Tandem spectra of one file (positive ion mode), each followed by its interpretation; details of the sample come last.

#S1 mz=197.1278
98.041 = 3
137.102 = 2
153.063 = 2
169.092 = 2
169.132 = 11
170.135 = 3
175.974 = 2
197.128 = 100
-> Best ion formula, uncertain: C10H17N2O2+. A better scan would help confirm this. Retention time: 64 s.

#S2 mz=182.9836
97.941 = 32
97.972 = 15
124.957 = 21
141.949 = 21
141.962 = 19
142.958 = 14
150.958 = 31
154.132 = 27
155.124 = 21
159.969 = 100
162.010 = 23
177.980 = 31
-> Reads as inorganic or metal-containing ion. A better scan would help confirm this. Retention time: 65 s.

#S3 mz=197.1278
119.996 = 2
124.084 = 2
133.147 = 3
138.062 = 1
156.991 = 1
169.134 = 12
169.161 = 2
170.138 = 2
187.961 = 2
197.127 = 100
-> Best ion formula, uncertain: C10H17N2O2+. A better scan would help confirm this. Retention time: 68 s.

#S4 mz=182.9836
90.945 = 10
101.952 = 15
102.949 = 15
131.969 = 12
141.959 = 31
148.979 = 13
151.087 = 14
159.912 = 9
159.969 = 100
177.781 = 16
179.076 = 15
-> Reads as inorganic or metal-containing ion. A better scan would help confirm this. Retention time: 70 s.

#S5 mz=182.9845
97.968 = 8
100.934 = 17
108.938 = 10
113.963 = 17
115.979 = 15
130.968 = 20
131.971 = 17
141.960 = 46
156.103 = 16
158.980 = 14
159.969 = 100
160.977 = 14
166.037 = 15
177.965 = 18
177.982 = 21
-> Reads as inorganic or metal-containing ion. Retention time: 72 s.

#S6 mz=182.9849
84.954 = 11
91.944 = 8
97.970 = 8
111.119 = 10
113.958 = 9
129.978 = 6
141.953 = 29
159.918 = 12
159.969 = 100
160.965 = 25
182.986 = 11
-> Best ion formula, uncertain: C9H4NaOS+. A better scan would help confirm this. Some main peaks are unassigned, so the spectrum may be mixed. Retention time: 73 s.

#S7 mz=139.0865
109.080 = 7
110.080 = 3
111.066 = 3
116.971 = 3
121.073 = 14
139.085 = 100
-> C7H11N2O+; most likely C7H10N2O as [M+H]+. No structure assigned. Retention time: 84 s.

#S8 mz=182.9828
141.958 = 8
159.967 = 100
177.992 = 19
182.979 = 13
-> Reads as inorganic or metal-containing ion. A better scan would help confirm this. Retention time: 87 s.

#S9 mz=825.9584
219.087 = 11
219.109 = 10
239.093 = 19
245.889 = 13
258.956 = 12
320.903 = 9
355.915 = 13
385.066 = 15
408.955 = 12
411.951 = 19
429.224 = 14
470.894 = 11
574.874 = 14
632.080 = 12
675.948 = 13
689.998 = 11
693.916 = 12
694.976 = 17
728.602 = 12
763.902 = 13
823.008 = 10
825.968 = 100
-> Neutral losses: C5H8O4 to 693.916. No formula scored well. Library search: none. Retention time: 100 s.

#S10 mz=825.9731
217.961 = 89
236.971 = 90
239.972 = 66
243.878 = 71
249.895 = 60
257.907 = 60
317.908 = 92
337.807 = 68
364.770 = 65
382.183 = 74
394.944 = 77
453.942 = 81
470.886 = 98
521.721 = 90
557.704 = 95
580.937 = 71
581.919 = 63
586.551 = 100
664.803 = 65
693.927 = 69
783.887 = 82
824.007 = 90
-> Neutral losses: C5H8O4 to 693.927. No formula scored well. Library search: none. Retention time: 102 s.

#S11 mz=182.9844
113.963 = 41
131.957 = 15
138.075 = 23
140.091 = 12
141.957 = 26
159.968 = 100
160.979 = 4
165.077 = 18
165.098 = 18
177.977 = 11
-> Reads as inorganic or metal-containing ion. Retention time: 103 s.

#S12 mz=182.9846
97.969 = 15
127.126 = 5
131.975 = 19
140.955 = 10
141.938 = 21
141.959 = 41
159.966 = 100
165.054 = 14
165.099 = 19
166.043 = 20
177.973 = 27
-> Reads as inorganic or metal-containing ion. A better scan would help confirm this. Retention time: 112 s.

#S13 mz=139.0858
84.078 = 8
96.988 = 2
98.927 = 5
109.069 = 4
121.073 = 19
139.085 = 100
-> Best ion formula, uncertain: C7H11N2O+. Retention time: 117 s.

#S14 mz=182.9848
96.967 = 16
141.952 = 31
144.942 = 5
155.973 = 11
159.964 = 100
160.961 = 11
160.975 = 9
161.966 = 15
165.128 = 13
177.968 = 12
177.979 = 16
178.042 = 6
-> Reads as inorganic or metal-containing ion. A better scan would help confirm this. Retention time: 120 s.

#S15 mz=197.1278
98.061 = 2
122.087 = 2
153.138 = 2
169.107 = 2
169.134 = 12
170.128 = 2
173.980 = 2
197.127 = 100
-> Best ion formula, uncertain: C10H17N2O2+. Retention time: 127 s.
Annotated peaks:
- 197.127 precursor
- 169.134 C9H17N2O+
- 153.138 C9H17N2+
- 98.061 C5H8NO+

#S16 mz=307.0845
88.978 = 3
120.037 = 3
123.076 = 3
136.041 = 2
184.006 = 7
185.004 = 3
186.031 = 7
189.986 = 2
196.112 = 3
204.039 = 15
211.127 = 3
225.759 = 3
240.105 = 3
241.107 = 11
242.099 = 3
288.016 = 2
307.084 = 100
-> Best ion formula, uncertain: C13H15N4O3S+. Retention time: 145 s.
Annotated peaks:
- 307.084 precursor
- 241.107 C13H13N4O+
- 204.039 C9H6N3O3+
- 184.006 C7H6NO3S+
Candidates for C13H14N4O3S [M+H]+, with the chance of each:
- 0.08 C=Nc1ccc(S(=O)(=O)Nc2nc(C)cc(C)n2)cc1O (in silico)
- 0.05 formylsulfamethin, Cc1cc(NS(=O)(=O)c2ccc(NC=O)cc2)nc(C)n1
- 0.04 Cc1cc(C)nc(NS(=O)(=O)c2ccc(NC=O)cc2)n1
- 0.83 other

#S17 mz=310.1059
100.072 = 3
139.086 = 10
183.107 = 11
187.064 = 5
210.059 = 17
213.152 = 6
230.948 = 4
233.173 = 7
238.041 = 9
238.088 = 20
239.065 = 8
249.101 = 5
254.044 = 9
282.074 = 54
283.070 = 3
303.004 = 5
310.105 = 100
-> C18H16NO4+; most likely C18H15NO4 as [M+H]+. No structure assigned. A better scan would help confirm this. Retention time: 152 s.
Annotated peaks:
- 310.105 precursor
- 282.074 C16H12NO4+
- 254.044 C14H8NO4+
- 238.088 C15H12NO2+

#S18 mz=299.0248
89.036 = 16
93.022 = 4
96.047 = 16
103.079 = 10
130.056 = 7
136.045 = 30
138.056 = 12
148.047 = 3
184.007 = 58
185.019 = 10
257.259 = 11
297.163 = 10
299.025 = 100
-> Best ion formula, uncertain: C10H11N4O3S2+. A better scan would help confirm this. Retention time: 159 s.
Annotated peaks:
- 299.025 precursor
- 185.019 C7H9N2S2+
- 184.007 C7H6NO3S+
- 138.056 C7H8NO2+
- 89.036 C2H5N2O2+
Candidates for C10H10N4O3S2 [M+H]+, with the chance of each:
- 0.07 Cc1nnc(NS(=O)(=O)c2ccc(NC=O)cc2)s1 (in silico)
- 0.03 4-[(5-methyl-1,3,4-thiadiazol-2-yl)sulfamoyl]benzamide, Cc1nnc(NS(=O)(=O)c2ccc(C(N)=O)cc2)s1
- 0.90 other

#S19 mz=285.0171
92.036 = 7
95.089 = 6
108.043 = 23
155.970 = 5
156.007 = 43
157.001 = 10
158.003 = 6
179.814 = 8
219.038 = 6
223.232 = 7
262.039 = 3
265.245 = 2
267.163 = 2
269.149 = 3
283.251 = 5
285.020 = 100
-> Tentatively Sulfachloropyridazine, Nc1ccc(S(=O)(=O)Nc2ccc(Cl)nn2)cc1 or a related isomer (C10H9ClN4O2S, [M+H]+). Retention time: 163 s.
Annotated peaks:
- 285.020 precursor
- 158.003 C4H4N3O2S+
- 108.043 C6H6NO+
Candidates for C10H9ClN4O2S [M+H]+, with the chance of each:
- 0.42 Sulfachloropyridazine, Nc1ccc(S(=O)(=O)Nc2ccc(Cl)nn2)cc1
- 0.11 Sulfaclozine, Nc1ccc(S(=O)(=O)Nc2cncc(Cl)n2)cc1
- 0.47 other

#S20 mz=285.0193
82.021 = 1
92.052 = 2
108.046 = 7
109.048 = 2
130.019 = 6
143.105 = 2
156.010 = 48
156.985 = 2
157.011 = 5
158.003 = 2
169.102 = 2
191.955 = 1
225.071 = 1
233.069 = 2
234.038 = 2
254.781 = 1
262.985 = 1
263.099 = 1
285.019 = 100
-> Likely Sulfachloropyridazine, Nc1ccc(S(=O)(=O)Nc2ccc(Cl)nn2)cc1 (C10H9ClN4O2S, [M+H]+). Class: Benzene and substituted derivatives. Retention time: 168 s.
Annotated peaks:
- 285.019 precursor
- 158.003 C4H4N3O2S+
- 156.985 C7H6ClS+
- 156.010 C6H6NO2S+ from *S(=O)(=O)c1ccc(N)cc1
Candidates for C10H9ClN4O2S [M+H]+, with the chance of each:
- 0.88 Sulfachloropyridazine, Nc1ccc(S(=O)(=O)Nc2ccc(Cl)nn2)cc1
- 0.04 Sulfaclozine, Nc1ccc(S(=O)(=O)Nc2cncc(Cl)n2)cc1
- 0.08 other

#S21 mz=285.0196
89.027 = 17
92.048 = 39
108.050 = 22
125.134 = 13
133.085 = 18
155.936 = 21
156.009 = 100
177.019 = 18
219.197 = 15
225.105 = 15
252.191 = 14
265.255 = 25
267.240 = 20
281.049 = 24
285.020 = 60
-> [M+H]+ of C10H9ClN4O2S; probably Sulfaclozine, Nc1ccc(S(=O)(=O)Nc2cncc(Cl)n2)cc1 or a near isomer. Retention time: 178 s.

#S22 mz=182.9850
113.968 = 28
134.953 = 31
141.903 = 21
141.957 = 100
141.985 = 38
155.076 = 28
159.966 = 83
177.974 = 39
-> Reads as inorganic or metal-containing ion. A better scan would help confirm this. Retention time: 185 s.

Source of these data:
Instrument: maXis
Study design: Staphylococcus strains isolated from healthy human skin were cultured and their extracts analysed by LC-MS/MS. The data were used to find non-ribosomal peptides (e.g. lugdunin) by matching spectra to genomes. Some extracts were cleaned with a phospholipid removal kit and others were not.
Run type: pooled QC
Study: Staphylococcus healthy skin isolates
